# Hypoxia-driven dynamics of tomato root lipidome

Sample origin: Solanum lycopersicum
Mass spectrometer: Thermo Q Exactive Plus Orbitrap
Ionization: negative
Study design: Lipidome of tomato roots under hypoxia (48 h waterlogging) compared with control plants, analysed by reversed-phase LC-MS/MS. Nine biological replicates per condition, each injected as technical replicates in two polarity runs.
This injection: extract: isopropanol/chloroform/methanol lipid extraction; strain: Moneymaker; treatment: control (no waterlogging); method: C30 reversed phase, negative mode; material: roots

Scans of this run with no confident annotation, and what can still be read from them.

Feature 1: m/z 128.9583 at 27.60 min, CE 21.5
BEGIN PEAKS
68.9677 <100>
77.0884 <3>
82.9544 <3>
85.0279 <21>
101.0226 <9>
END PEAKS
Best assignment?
Likely inorganic or metal-containing ion. This scan alone may not settle the call. The spectrum may be mixed.

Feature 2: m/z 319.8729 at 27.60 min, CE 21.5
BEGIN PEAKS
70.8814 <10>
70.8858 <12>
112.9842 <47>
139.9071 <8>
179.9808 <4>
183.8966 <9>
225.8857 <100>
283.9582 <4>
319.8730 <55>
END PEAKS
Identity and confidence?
Likely inorganic or metal-containing ion.

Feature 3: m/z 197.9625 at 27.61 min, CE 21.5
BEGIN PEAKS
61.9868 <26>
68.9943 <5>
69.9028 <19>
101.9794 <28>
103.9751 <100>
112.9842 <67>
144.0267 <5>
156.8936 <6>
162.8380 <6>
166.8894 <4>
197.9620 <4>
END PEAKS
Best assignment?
Likely inorganic or metal-containing ion.
